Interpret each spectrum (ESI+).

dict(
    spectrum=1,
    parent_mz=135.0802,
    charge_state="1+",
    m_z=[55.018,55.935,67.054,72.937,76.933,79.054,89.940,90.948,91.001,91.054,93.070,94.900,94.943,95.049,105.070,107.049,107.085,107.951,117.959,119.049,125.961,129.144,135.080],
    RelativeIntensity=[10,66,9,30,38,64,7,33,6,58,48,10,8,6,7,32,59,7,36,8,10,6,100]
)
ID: The ion is C9H11O+. A better scan would help confirm this. Eluted at 4.5 min.
Candidates for C9H10O [M+H]+, with the chance of each: 2-Phenylpropanal, CC(C=O)c1ccccc1 0.24; 5-INDANOL, Oc1ccc2c(c1)CCC2 0.04; Cinnamic alcohol, OCC=Cc1ccccc1 0.04; none of these 0.68
Peak formulas, by exact mass: 135.080 C9H11O+ (precursor); 119.049 C8H7O+ (CH4 lost); 107.085 C8H11+ (CO lost); 107.049 C7H7O+ (C2H4 lost); 105.070 C8H9+ (CH2O lost); 95.049 C6H7O+ (C3H4 lost); 93.070 C7H9+ (C2H2O lost); 91.054 C7H7+ (C2H4O lost); 79.054 C6H7+ (C3H4O lost); 67.054 C5H7+ (C4H4O lost); 55.018 C3H3O+ (C6H8 lost)

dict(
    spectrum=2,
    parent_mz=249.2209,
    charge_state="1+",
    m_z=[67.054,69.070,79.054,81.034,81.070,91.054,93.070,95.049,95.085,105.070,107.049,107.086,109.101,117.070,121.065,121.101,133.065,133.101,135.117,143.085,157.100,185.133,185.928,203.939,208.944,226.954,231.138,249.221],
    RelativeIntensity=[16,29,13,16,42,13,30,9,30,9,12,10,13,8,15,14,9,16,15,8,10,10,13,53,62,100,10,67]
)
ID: Ion formula probably C17H29O+. Eluted at 5.1 min.
Peak formulas, by exact mass: 249.221 C17H29O+ (precursor); 135.117 C10H15+ (C7H14O lost); 133.101 C10H13+ (C7H16O lost); 121.101 C9H13+ (C8H16O lost); 121.065 C8H9O+ (C9H20 lost); 117.070 C9H9+ (C8H20O lost); 109.101 C8H13+ (C9H16O lost); 107.086 C8H11+ (C9H18O lost); 107.049 C7H7O+ (C10H22 lost); 105.070 C8H9+ (C9H20O lost); 95.085 C7H11+ (C10H18O lost); 95.049 C6H7O+ (C11H22 lost); 93.070 C7H9+ (C10H20O lost); 91.054 C7H7+ (C10H22O lost); 81.070 C6H9+ (C11H20O lost); 81.034 C5H5O+ (C12H24 lost); 79.054 C6H7+ (C11H22O lost); 69.070 C5H9+ (C12H20O lost); 67.054 C5H7+ (C12H22O lost)

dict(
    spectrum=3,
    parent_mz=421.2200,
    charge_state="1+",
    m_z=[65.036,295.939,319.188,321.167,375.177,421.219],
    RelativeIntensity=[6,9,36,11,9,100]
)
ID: Ion formula probably C21H34NaO7+. A better scan would help confirm this. Eluted at 4.9 min.
Peak formulas, by exact mass: 421.219 C21H34NaO7+ (precursor); 375.177 C19H28NaO6+ (C2H6O lost); 321.167 C16H26NaO5+ (C5H8O2 lost); 319.188 C17H28NaO4+ (C4H6O3 lost)

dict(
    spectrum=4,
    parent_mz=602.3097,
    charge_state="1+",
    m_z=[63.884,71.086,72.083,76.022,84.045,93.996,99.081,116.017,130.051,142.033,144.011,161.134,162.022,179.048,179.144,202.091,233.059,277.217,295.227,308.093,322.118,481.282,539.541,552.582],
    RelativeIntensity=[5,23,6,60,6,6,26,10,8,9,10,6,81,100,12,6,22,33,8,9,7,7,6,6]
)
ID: Ion formula probably C28H48N3O9S+. Eluted at 4.5 min.
Peak formulas, by exact mass: 481.282 C23H45O8S+ (C5H3N3O lost); 322.118 C18H16N3O3+; 295.227 C18H31O3+; 277.217 C18H29O2+; 179.144 C12H19O+; 162.022 C5H8NO3S+; 144.011 C5H6NO2S+; 142.033 C6H8NOS+; 130.051 C5H8NO3+; 116.017 C4H6NOS+; 99.081 C6H11O+; 93.996 CH4NO2S+; 84.045 C4H6NO+; 76.022 C2H6NS+; 71.086 C5H11+

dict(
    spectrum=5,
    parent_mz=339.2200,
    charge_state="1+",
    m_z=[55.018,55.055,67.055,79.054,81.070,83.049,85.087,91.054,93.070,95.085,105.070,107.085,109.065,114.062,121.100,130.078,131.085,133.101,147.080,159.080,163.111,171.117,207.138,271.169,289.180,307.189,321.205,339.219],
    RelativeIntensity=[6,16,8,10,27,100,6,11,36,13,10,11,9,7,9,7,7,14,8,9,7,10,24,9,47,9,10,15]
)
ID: Fragments with one fitting formula: 163.111 C11H15O+, 133.101 C10H13+, 131.085 C10H11+, 109.065 C7H9O+, 107.085 C8H11+, 95.085 C7H11+, 93.070 C7H9+, 91.054 C7H7+, 83.049 C5H7O+, 81.070 C6H9+, 79.054 C6H7+, 67.055 C5H7+, 55.055 C4H7+, 55.018 C3H3O+. Eluted at 5.1 min.

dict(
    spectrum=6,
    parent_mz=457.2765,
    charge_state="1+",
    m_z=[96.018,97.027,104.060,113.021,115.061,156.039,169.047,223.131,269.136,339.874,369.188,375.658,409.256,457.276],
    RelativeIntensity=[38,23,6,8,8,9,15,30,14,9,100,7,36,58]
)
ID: No confident match or formula. Eluted at 4.8 min.

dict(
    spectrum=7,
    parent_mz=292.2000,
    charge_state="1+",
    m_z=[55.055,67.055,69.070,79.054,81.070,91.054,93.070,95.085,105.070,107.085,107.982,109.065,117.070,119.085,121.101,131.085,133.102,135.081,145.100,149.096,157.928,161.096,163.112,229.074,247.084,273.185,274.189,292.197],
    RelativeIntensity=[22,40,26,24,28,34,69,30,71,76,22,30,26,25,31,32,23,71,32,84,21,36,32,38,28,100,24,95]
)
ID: Fragments with one fitting formula: 149.096 C10H13O+, 131.085 C10H11+, 121.101 C9H13+, 119.085 C9H11+, 117.070 C9H9+, 109.065 C7H9O+, 107.085 C8H11+, 105.070 C8H9+, 95.085 C7H11+, 93.070 C7H9+, 91.054 C7H7+, 81.070 C6H9+, 79.054 C6H7+, 69.070 C5H9+, 67.055 C5H7+, 55.055 C4H7+. Commonly read as 91.054 (benzyl or tropylium), though other structures fit. Eluted at 4.4 min.

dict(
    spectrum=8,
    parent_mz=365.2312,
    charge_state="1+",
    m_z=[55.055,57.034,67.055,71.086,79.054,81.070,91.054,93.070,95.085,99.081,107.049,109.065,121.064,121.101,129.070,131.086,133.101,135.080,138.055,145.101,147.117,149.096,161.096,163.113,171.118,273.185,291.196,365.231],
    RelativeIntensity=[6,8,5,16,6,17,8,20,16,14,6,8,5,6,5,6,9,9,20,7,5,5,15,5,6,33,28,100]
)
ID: Ion formula probably C21H33O5+. Eluted at 5.0 min.
Peak formulas, by exact mass: 365.231 C21H33O5+ (precursor); 291.196 C18H27O3+ (C3H6O2 lost); 273.185 C18H25O2+ (C3H8O3 lost); 171.118 C13H15+ (C8H18O5 lost); 161.096 C11H13O+; 149.096 C10H13O+; 147.117 C11H15+; 145.101 C11H13+; 135.080 C9H11O+; 133.101 C10H13+; 131.086 C10H11+; 129.070 C10H9+; 121.101 C9H13+; 121.064 C8H9O+; 109.065 C7H9O+; 107.049 C7H7O+; 99.081 C6H11O+; 95.085 C7H11+; 93.070 C7H9+; 91.054 C7H7+; 81.070 C6H9+; 79.054 C6H7+; 71.086 C5H11+; 67.055 C5H7+; 57.034 C3H5O+; 55.055 C4H7+

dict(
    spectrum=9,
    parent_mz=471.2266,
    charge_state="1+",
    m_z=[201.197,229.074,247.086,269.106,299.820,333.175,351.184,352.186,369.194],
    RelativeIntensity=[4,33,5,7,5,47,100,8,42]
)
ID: Candidate ion formulas, none certain: C21H35N4O6S+, score 0.19. Eluted at 5.1 min.

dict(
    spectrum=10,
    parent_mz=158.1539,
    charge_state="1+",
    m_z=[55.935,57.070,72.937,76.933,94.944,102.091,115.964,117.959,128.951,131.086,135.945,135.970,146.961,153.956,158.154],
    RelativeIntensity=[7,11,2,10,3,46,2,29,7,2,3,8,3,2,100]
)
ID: Ion C9H20NO+, likely [M+H]+ of C9H19NO; structure open. Eluted at 4.6 min.

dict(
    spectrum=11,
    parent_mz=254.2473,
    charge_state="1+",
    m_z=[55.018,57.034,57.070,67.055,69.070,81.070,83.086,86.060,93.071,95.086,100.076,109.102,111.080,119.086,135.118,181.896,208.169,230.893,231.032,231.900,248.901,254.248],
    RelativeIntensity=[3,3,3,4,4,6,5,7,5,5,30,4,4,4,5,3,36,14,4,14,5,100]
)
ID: The ion is C16H32NO+. A better scan would help confirm this. Eluted at 5.1 min.
Candidates for C16H31NO [M+H]+, with the chance of each: 1-Dodecyl-2-pyrrolidinone, CCCCCCCCCCCCN1CCCC1=O 0.12; none of these 0.88
Peak formulas, by exact mass: 254.248 C16H32NO+ (precursor); 135.118 C10H15+ (C6H17NO lost); 119.086 C9H11+ (C7H21NO lost); 111.080 C7H11O+ (C9H21N lost); 109.102 C8H13+ (C8H19NO lost); 100.076 C5H10NO+ (C11H22 lost); 95.086 C7H11+ (C9H21NO lost); 93.071 C7H9+ (C9H23NO lost); 86.060 C4H8NO+ (C12H24 lost); 83.086 C6H11+ (C10H21NO lost); 81.070 C6H9+ (C10H23NO lost); 69.070 C5H9+ (C11H23NO lost); 67.055 C5H7+ (C11H25NO lost); 57.070 C4H9+ (C12H23NO lost); 57.034 C3H5O+ (C13H27N lost); 55.018 C3H3O+ (C13H29N lost)

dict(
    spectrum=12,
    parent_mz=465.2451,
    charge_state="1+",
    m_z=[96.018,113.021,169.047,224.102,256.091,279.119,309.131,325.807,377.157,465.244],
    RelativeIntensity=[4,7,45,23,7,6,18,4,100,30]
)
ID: Ion C23H38NaO8+, likely [M+Na]+ of C23H38O8; structure open. Eluted at 5.1 min.
Peak formulas, by exact mass: 465.244 C23H38NaO8+ (precursor); 377.157 C18H26NaO7+ (C5H12O lost); 309.131 C14H22NaO6+ (C9H16O2 lost); 169.047 C6H10NaO4+; 113.021 C3H6NaO3+

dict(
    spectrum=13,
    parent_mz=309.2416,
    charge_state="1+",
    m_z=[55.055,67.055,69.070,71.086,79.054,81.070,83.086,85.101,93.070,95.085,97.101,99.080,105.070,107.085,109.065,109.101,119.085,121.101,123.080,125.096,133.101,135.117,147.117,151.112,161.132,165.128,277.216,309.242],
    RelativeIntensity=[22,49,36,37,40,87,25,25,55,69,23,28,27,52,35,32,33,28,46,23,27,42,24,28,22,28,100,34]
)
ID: Probably FA 18:3;O methyl ester, C19H32O3, as [M+H]+. Eluted at 5.1 min.
Peak formulas, by exact mass: 309.242 C19H33O3+ (precursor); 277.216 C18H29O2+ (CH4O lost); 165.128 C11H17O+ (C8H16O2 lost); 161.132 C12H17+ (C7H16O3 lost); 151.112 C10H15O+ (C9H18O2 lost); 147.117 C11H15+ (C8H18O3 lost); 135.117 C10H15+ (C9H18O3 lost); 133.101 C10H13+ (C9H20O3 lost); 125.096 C8H13O+ (C11H20O2 lost); 123.080 C8H11O+ (C11H22O2 lost); 121.101 C9H13+ (C10H20O3 lost); 119.085 C9H11+ (C10H22O3 lost); 109.101 C8H13+; 109.065 C7H9O+; 107.085 C8H11+; 105.070 C8H9+; 99.080 C6H11O+; 97.101 C7H13+; 95.085 C7H11+; 93.070 C7H9+; 85.101 C6H13+; 83.086 C6H11+; 81.070 C6H9+; 79.054 C6H7+; 71.086 C5H11+; 69.070 C5H9+; 67.055 C5H7+; 55.055 C4H7+

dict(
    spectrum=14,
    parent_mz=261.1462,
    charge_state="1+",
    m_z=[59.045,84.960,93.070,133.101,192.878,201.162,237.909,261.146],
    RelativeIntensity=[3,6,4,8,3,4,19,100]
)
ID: Fragments with one fitting formula: 133.101 C10H13+, 93.070 C7H9+. Eluted at 5.0 min.

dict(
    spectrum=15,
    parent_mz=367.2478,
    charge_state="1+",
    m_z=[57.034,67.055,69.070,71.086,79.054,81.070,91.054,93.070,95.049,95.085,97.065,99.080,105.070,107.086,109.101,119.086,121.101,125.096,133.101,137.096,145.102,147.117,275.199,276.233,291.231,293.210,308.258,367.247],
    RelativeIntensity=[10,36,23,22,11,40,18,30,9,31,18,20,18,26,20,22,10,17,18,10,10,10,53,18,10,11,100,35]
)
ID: Ion formula probably C21H35O5+. Eluted at 4.8 min.
Peak formulas, by exact mass: 367.247 C21H35O5+ (precursor); 291.231 C19H31O2+ (C2H4O3 lost); 147.117 C11H15+; 145.102 C11H13+; 137.096 C9H13O+; 133.101 C10H13+; 125.096 C8H13O+; 121.101 C9H13+; 119.086 C9H11+; 109.101 C8H13+; 107.086 C8H11+; 105.070 C8H9+; 99.080 C6H11O+; 97.065 C6H9O+; 95.085 C7H11+; 95.049 C6H7O+; 93.070 C7H9+; 91.054 C7H7+; 81.070 C6H9+; 79.054 C6H7+; 71.086 C5H11+; 69.070 C5H9+; 67.055 C5H7+; 57.034 C3H5O+

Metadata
Source: Mus musculus
MS platform: Q Exactive
Material: ovary
Sex: female
Extract: methanol-water (1:1)
Method: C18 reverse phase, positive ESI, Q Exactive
Data set: ABX 3D Mouse Plates 17-21
